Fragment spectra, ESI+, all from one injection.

{"id": "S1", "pepmass": 590.4257, "mz_array": [57.0710,69.0710,71.0866,73.0294,73.0658,85.1020,87.0449,89.0606,90.0638,93.0708,100.1129,121.0653,131.0708,133.0864,134.0896,135.0810,147.0807,149.0962,163.1118,165.0913,177.1127,209.1174,247.2056,248.2092,291.2320,292.2356,484.3421,588.5502], "intensity_array": [9,3,29,7,3,18,17,100,4,3,4,22,3,57,3,5,11,8,4,16,11,6,17,3,25,7,10,6], "label": ["C4H9+","","C5H11+","C3H5O2+","","C6H13+","C4H7O2+","","","","","C8H9O+","","","","C9H11O+","C10H11O+","C10H13O+","","C10H13O2+","","C12H17O3+","C17H27O+","","C19H31O2+","","C27H48O7+•",""]}
Call: [M+NH4]+ of C31H56O9; a weak lead is CCCCCCCCCc1ccc(OCCOCCOCCOCCOCCOCCOCCOCCO)cc1 or something close to it. Likely class: Phenol ethers. Estimated probability 0.53. RT 15.6 min.
Candidates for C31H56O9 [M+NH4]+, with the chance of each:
- CCCCCCCCCc1ccc(OCCOCCOCCOCCOCCOCCOCCOCCO)cc1: 42%
- CCCCCCC(C)(C)c1ccc(OCCOCCOCCOCCOCCOCCOCCOCCO)cc1: 7%
- CCC(C)CCC(CC)c1ccc(OCCOCCOCCOCCOCCOCCOCCOCCO)cc1: 3%
- none of these: 48%

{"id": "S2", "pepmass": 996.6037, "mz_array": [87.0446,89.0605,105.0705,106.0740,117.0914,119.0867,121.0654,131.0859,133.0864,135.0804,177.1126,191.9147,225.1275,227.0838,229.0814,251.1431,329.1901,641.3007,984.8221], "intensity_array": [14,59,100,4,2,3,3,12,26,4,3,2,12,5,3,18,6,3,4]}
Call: Small ions: 133.0864 C6H13O3+, 131.0859 C10H11+, 105.0705 C8H9+, 89.0605 C4H9O2+, 87.0446 C4H7O2+. Commonly read as 133.0864 (polyethylene glycol unit), 89.0605 (polyethylene glycol unit), though other structures fit. RT 15.6 min.

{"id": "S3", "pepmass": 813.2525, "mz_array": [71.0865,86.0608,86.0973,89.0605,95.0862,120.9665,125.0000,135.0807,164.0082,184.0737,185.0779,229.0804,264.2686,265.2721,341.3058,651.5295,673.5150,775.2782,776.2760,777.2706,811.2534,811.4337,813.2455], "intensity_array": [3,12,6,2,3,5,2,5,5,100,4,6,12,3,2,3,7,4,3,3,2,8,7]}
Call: Small ions: 86.0973 C5H12N+, 86.0608 C4H8NO+. RT 15.6 min.

{"id": "S4", "pepmass": 376.2594, "mz_array": [69.0709,89.0606,93.9379,100.1126,101.0603,135.1176,209.1283,249.1090,292.2024,293.1858,294.1891,302.1863,303.1884,358.2472,376.2587], "intensity_array": [2,1,1,1,1,1,1,1,2,4,1,5,1,2,100], "label": ["C5H9+","","","C6H14N+","C5H9O2+","C10H15+","C11H17N2O2+","","C16H26N3O2+","C16H25N2O3+","","C17H24N3O2+","","","C21H34N3O3+ (precursor)"]}
Call: [M+H]+ of C21H33N3O3; best candidate, uncertain: CC(C)(C)C(=O)Nc1cc(NC(=O)C(C)(C)C)cc(NC(=O)C(C)(C)C)c1. Estimated probability 0.52. RT 15.6 min.
Candidates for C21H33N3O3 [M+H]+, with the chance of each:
- CC(C)(C)C(=O)Nc1cc(NC(=O)C(C)(C)C)cc(NC(=O)C(C)(C)C)c1: 52%
- N-[3,5-bis(2-methylbutanoylamino)phenyl]-2-methylbutanamide, CCC(C)C(=O)Nc1cc(NC(=O)C(C)CC)cc(NC(=O)C(C)CC)c1: 10%
- CC(C)(C)C(=O)Nc1ccc(NC(=O)C(C)(C)C)c(NC(=O)C(C)(C)C)c1: 3%
- none of these: 35%

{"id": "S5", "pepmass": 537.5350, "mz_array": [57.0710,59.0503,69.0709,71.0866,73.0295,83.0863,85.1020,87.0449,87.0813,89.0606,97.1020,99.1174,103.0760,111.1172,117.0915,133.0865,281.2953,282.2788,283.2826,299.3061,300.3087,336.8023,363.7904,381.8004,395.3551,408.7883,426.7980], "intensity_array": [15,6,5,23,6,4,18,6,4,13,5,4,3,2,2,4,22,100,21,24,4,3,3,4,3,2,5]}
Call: Tentative composition C34H69N2O2+. A better scan would help confirm this. RT 15.6 min.

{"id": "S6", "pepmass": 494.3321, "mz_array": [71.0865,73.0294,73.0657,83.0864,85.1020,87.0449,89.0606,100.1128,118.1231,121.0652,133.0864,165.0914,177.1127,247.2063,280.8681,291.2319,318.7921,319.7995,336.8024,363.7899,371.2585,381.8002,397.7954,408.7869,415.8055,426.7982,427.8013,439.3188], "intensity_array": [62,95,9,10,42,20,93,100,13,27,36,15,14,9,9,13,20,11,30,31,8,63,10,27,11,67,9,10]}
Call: Small ions: 133.0864 C6H13O3+, 121.0652 C8H9O+, 118.1231 C6H16NO+, 100.1128 C6H14N+, 89.0606 C4H9O2+, 87.0449 C4H7O2+, 85.1020 C6H13+, 83.0864 C6H11+, 73.0657 C4H9O+. Commonly read as 133.0864 (polyethylene glycol unit), 89.0606 (polyethylene glycol unit), though other structures fit. RT 15.6 min.

{"id": "S7", "pepmass": 458.3472, "mz_array": [57.0710,71.0866,72.0900,73.0294,85.1020,87.0449,89.0606,90.0637,93.0709,121.0653,122.0686,133.0864,134.0898,147.0809,149.0966,165.0913,166.0945,177.1125,209.1177,210.1223,227.1273,247.2058,248.2090,271.1546,291.2323,292.2366,315.1806,316.1836], "intensity_array": [14,44,2,3,28,5,100,4,2,51,4,64,4,7,4,52,5,11,18,2,4,22,4,4,22,5,25,5], "label": ["C4H9+","C5H11+","","","C6H13+","C4H7O2+","","","","C8H9O+","","","","C10H11O+","","C10H13O2+","","","C12H17O3+","","","C17H27O+","","","","","C16H27O6+",""]}
Call: [M+NH4]+ of C25H44O6; a weak lead is CCCCCCCCCc1ccc(OCCOCCOCCOCCOCCO)cc1 or something close to it. Likely class: Benzene and substituted derivatives. Estimated probability 0.51. RT 15.6 min.
Candidates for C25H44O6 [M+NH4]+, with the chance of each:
- CCCCCCCCCc1ccc(OCCOCCOCCOCCOCCO)cc1: 17%
- CCCCCCC(C)(C)c1ccc(OCCOCCOCCOCCOCCO)cc1: 13%
- none of these: 70%

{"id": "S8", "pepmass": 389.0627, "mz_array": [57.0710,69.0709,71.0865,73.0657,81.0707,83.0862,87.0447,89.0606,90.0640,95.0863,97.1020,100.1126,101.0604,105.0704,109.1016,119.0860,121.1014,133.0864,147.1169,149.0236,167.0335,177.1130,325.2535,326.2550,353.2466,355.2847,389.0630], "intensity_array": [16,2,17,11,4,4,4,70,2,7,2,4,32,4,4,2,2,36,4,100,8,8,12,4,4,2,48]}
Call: Tentative composition C20H14NaO7+. This ion alone may not settle the call. RT 15.6 min.

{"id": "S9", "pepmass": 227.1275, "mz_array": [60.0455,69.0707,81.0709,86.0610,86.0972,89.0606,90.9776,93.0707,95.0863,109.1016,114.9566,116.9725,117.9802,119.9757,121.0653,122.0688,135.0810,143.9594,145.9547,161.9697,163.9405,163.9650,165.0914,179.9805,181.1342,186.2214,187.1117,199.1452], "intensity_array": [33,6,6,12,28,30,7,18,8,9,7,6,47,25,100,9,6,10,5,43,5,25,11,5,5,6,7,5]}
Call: Small ions: 135.0810 C9H11O+, 121.0653 C8H9O+, 109.1016 C8H13+, 95.0863 C7H11+, 93.0707 C7H9+, 89.0606 C4H9O2+, 86.0972 C5H12N+, 81.0709 C6H9+, 69.0707 C5H9+. Commonly read as 89.0606 (polyethylene glycol unit), 86.0972 (leucine or isoleucine immonium), though other structures fit. RT 15.6 min.

{"id": "S10", "pepmass": 554.3480, "mz_array": [57.0711,59.0503,71.0866,73.0293,73.0658,85.1020,87.0449,89.0606,97.1017,100.1131,105.0706,117.0913,123.1174,133.0864,135.0809,177.1127,209.1177,229.0808,265.1806,313.1819,337.2526,355.2631,376.2600,429.2996,430.3001,470.2860,481.3275,538.3480], "intensity_array": [40,17,48,9,11,39,60,100,10,30,71,8,10,19,54,10,50,9,31,16,22,23,14,47,15,13,17,16], "label": ["C4H9+","C3H7O+","C5H11+","C3H5O2+","C4H9O+","C6H13+","C4H7O2+","","C7H13+","","C8H9+","C6H13O2+","C9H15+","","C9H11O+","","C12H17O3+","","C16H25O3+","C20H25O3+","C24H33O+","C24H35O2+","","","","","",""]}
Call: Tentative composition C33H48NO6+. Estimated probability 0.77. RT 15.6 min.

{"id": "S11", "pepmass": 570.4212, "mz_array": [57.0710,59.0502,71.0866,73.0294,73.0658,83.0863,85.1020,86.0609,87.0449,88.0481,89.0606,99.1174,100.1131,117.0548,117.0913,131.0711,133.0864,335.2368,353.2462,426.3059], "intensity_array": [10,4,14,2,4,3,14,7,100,5,22,3,7,2,3,3,7,5,3,2], "label": ["C4H9+","","C5H11+","","","","C6H13+","","C4H7O2+","","C4H9O2+","","","","","","C6H13O3+","","",""]}
Call: [M+NH4]+ of C28H56O10; a weak lead is CCCCCCCCCCOCCOCCOCCOCCOCCOCCOCCOCCOC(C)=O or something close to it. Likely class: Carboxylic acids and derivatives. Estimated probability 0.62. RT 15.6 min.
Candidates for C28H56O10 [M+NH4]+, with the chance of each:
- CCCCCCCCCCOCCOCCOCCOCCOCCOCCOCCOCCOC(C)=O: 62%
- none of these: 38%

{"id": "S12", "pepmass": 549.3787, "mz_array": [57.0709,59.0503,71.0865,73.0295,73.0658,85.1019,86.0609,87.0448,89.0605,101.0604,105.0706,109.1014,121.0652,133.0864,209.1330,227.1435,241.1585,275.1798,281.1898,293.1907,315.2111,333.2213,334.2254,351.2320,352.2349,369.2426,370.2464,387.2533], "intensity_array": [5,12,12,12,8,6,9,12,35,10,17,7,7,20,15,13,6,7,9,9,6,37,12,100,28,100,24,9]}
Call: Small ions: 133.0864 C6H13O3+, 121.0652 C8H9O+, 109.1014 C8H13+, 105.0706 C8H9+, 101.0604 C5H9O2+, 89.0605 C4H9O2+, 87.0448 C4H7O2+, 86.0609 C4H8NO+, 85.1019 C6H13+, 71.0865 C5H11+. Commonly read as 133.0864 (polyethylene glycol unit), 89.0605 (polyethylene glycol unit), though other structures fit. RT 15.6 min.

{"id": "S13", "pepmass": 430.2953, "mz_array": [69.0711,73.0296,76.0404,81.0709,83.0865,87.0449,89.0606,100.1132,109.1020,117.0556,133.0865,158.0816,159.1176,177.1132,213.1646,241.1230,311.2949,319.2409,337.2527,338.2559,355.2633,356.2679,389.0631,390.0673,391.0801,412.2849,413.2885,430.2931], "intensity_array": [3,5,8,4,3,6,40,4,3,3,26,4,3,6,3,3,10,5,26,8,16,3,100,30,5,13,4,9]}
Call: Ion formula C26H40NO4+; adduct and structure open. A better scan would help confirm this. RT 15.6 min.

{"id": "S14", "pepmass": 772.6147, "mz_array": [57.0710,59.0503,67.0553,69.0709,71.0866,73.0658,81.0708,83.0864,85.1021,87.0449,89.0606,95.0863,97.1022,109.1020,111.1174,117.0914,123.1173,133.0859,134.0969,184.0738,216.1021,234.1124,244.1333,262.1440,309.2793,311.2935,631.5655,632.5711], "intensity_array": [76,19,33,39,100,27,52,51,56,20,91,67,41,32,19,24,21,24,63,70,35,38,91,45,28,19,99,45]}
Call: Small ions: 134.0969 C9H12N+, 123.1173 C9H15+, 117.0914 C6H13O2+, 111.1174 C8H15+, 109.1020 C8H13+, 97.1022 C7H13+, 95.0863 C7H11+, 89.0606 C4H9O2+, 87.0449 C4H7O2+, 85.1021 C6H13+, 83.0864 C6H11+, 81.0708 C6H9+, 73.0658 C4H9O+. Commonly read as 89.0606 (polyethylene glycol unit), though other structures fit. RT 15.7 min.

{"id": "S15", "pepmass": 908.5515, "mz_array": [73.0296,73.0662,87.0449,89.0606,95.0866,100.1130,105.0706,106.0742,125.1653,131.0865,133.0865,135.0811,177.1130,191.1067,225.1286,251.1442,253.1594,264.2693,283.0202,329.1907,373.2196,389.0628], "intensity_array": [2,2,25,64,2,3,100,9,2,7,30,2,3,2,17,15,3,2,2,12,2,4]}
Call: Small ions: 133.0865 C6H13O3+, 131.0865 C10H11+, 105.0706 C8H9+, 89.0606 C4H9O2+, 87.0449 C4H7O2+. Commonly read as 133.0865 (polyethylene glycol unit), 89.0606 (polyethylene glycol unit), though other structures fit. RT 15.7 min.

{"id": "S16", "pepmass": 534.3794, "mz_array": [76.0403,89.0605,158.0814,199.1485,213.1640,227.1440,227.1789,229.1589,241.1591,241.1951,319.2426,320.2462,335.2368,336.8030,337.2529,338.2561,355.2634,356.2665,363.7901,366.2803,381.8000,384.2889,408.7876,412.2848,413.2879,426.7976,430.2954,431.2984], "intensity_array": [27,4,10,4,11,5,7,5,5,5,23,6,5,4,100,26,71,19,4,5,8,4,4,71,22,9,79,24], "label": ["C2H6NO2+","","C7H12NO3+","","C16H21+","C16H19O+","","C16H21O+","C17H21O+","C18H25+","","","","","","","C24H35O2+","","","","","","","C23H40O6+•","","","C26H40NO4+",""]}
Call: Tentative composition C31H52NO6+. Likely class: Steroids and steroid derivatives. Estimated probability 0.79. RT 15.7 min.

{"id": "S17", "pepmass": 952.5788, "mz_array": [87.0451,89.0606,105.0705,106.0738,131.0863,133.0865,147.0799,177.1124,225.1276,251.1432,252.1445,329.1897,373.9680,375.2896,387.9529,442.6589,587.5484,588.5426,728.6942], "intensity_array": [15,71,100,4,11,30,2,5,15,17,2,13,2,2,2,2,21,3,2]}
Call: Small ions: 133.0865 C6H13O3+, 131.0863 C10H11+, 105.0705 C8H9+, 89.0606 C4H9O2+, 87.0451 C4H7O2+. Commonly read as 133.0865 (polyethylene glycol unit), 89.0606 (polyethylene glycol unit), though other structures fit. RT 15.7 min.

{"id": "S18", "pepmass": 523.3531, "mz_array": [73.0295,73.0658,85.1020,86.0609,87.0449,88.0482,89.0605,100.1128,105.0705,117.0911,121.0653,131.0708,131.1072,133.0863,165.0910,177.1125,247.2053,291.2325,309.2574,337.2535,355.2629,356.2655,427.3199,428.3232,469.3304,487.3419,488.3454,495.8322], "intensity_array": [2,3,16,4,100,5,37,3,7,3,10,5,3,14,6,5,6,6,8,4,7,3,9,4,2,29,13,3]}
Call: Small ions: 133.0863 C6H13O3+, 121.0653 C8H9O+, 105.0705 C8H9+, 89.0605 C4H9O2+, 87.0449 C4H7O2+, 85.1020 C6H13+. Commonly read as 89.0605 (polyethylene glycol unit), though other structures fit. RT 15.7 min.

{"id": "S19", "pepmass": 644.3922, "mz_array": [57.0346,57.0710,59.0503,69.0711,71.0866,73.0660,83.0864,85.1021,87.0450,89.0606,95.0865,100.1132,101.0605,105.0710,111.0674,115.0757,117.0917,121.0661,133.0868,163.1123,177.1119,211.1123,213.1277,239.1071,241.1217,275.1441,318.1512,644.3939], "intensity_array": [6,21,54,5,27,8,5,19,26,64,6,19,20,5,9,10,18,6,7,6,5,21,18,19,5,7,5,100], "label": ["C3H5O+","C4H9+","C3H7O+","C5H9+","C5H11+","C4H9O+","C6H11+","C6H13+","C4H7O2+","","C7H11+","C6H14N+","C5H9O2+","C8H9+","","C6H11O2+","C6H13O2+","C8H9O+","","C11H15O+","","C15H15O+","C15H17O+","C16H15O2+","C11H22KO3+","C20H19O+","C21H20NO2+","C35H59KNO7+ (precursor)"]}
Call: Ion C35H59KNO7+, likely [M+K]+ of C35H59NO7; structure open. This ion alone may not settle the call. Estimated probability 0.72. RT 15.7 min.

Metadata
Sample origin: Fusarium fujikuroi
Instrument: Q Exactive
Medium: low-nitrogen ICI medium (6 mM NH4NO3)
Material: culture extract
Treatment: conditioned medium of R. solanacearum ΔrmyA mutant (no ralsolamycin)
Title: Fusarium
Tags: Co-Culture 10% ICI 100% ICI
Repository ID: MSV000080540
